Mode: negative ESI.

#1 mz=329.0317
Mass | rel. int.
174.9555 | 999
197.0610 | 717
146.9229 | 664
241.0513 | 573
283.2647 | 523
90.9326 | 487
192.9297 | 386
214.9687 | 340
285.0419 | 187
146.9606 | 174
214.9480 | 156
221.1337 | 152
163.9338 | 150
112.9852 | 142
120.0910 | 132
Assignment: Likely formula C16H10O8 ([M-H]-, ion C16H9O8-). Some main peaks are unassigned, so the spectrum may be mixed. The spectrum may be mixed. tR 6.4 min. CE 25.

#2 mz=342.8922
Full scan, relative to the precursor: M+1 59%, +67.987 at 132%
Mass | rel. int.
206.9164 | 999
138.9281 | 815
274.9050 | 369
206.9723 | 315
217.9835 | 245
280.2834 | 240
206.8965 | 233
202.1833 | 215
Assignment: Likely inorganic or metal-containing ion. Confidence 0.80. tR 6.6 min. CE 25.

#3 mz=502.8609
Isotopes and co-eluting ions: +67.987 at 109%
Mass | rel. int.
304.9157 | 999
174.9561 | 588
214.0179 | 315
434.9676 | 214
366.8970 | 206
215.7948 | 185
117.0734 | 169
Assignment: Likely inorganic or metal-containing ion. Confidence 0.80. tR 6.7 min. CE 25.

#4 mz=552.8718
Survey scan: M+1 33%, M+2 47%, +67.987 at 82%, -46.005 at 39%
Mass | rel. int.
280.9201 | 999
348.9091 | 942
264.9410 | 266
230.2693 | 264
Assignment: Likely inorganic or metal-containing ion. Confidence 0.65. tR 6.7 min. CE 25.

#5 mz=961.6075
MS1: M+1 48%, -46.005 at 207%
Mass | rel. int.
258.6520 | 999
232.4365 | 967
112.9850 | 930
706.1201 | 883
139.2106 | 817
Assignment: Best ion formula, uncertain: C57H85O12-. This ion alone may not settle the call. Some main peaks are unassigned, so the spectrum may be mixed. tR 6.7 min. CE 25.

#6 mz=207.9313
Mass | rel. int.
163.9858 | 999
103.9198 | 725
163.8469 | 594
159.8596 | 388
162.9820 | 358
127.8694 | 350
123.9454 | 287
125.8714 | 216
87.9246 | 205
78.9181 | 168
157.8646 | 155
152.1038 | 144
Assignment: Likely inorganic or metal-containing ion. Confidence 0.80. The spectrum may be mixed. tR 6.7 min. CE 25.

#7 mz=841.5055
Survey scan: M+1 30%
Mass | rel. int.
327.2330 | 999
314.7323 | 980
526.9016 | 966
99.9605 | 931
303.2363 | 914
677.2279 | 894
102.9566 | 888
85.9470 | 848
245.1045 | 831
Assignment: Best ion formula, uncertain: C48H74O10P-. tR 6.8 min. CE 25.

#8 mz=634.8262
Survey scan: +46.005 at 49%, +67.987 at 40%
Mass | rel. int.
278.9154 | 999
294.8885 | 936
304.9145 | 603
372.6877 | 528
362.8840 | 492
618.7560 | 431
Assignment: Likely inorganic or metal-containing ion. Confidence 0.80. tR 6.8 min. CE 25.

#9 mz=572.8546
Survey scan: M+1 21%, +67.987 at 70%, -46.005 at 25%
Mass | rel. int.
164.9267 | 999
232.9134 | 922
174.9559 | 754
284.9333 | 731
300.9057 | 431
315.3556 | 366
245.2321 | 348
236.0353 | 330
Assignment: Likely inorganic or metal-containing ion. Confidence 0.80. tR 6.8 min. CE 25.

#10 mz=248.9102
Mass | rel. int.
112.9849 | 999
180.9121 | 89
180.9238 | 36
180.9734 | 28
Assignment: Likely inorganic or metal-containing ion. Confidence 0.80. The spectrum may be mixed. tR 6.8 min. CE 25.

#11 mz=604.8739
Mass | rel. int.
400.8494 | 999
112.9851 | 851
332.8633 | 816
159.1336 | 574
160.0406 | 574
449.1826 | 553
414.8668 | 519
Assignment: Likely inorganic or metal-containing ion. Confidence 0.65. tR 6.8 min. CE 25.

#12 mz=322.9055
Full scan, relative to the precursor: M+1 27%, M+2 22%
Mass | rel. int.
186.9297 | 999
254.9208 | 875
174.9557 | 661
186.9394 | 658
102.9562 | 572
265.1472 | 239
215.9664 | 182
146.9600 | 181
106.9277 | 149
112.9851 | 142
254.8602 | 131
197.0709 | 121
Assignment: Likely inorganic or metal-containing ion. Confidence 0.80. tR 6.9 min. CE 25.

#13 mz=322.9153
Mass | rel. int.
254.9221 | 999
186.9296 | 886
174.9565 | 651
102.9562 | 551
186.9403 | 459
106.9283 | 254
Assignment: Likely inorganic or metal-containing ion. Confidence 0.80. The spectrum may be mixed. tR 6.9 min. CE 25.

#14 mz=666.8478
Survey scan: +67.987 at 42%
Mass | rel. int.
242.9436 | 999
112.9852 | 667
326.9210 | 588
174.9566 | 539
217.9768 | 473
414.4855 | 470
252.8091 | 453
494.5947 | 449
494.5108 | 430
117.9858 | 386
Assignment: Likely inorganic or metal-containing ion. Confidence 0.65. tR 6.9 min. CE 25.

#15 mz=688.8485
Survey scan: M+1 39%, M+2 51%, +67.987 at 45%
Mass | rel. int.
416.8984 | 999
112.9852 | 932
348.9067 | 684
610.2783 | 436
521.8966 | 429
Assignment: Likely inorganic or metal-containing ion. Confidence 0.65. tR 6.9 min. CE 25.

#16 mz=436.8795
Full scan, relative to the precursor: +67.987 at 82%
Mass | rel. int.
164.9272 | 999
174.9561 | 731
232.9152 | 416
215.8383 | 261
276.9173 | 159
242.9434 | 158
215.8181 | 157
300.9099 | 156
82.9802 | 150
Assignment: Likely inorganic or metal-containing ion. Confidence 0.80. tR 6.9 min. CE 25.

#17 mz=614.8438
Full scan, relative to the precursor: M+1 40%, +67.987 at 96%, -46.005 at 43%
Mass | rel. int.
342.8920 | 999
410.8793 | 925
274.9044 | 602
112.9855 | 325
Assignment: Likely inorganic or metal-containing ion. Confidence 0.80. tR 6.9 min. CE 25.

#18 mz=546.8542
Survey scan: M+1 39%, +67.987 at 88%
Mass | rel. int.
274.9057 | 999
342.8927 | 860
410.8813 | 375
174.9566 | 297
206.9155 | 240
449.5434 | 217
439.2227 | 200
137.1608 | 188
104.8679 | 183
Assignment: Likely inorganic or metal-containing ion. Confidence 0.80. tR 6.9 min. CE 25.

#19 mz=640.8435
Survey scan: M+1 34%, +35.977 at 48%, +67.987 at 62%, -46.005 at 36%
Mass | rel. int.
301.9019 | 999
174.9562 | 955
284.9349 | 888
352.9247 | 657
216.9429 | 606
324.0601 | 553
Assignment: Likely inorganic or metal-containing ion. Confidence 0.65. tR 7.0 min. CE 25.

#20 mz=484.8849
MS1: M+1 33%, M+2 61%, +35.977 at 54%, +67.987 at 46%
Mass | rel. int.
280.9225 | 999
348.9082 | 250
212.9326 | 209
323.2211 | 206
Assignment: Likely inorganic or metal-containing ion. Confidence 0.80. tR 7.0 min. CE 25.

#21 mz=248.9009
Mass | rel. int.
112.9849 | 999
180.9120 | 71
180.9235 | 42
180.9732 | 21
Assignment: Likely inorganic or metal-containing ion. Confidence 0.80. The spectrum may be mixed. tR 7.0 min. CE 25.

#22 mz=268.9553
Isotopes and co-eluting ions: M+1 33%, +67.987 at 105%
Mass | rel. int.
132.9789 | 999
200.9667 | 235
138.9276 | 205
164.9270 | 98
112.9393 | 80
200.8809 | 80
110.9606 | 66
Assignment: Likely inorganic or metal-containing ion. Confidence 0.80. tR 7.0 min. CE 25.

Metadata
Organism: Homo sapiens
Acquired on: ABI Sciex 6600 TripleTOF
Material: Cultured cells
Genotype: circLARP2 knockout
Strain: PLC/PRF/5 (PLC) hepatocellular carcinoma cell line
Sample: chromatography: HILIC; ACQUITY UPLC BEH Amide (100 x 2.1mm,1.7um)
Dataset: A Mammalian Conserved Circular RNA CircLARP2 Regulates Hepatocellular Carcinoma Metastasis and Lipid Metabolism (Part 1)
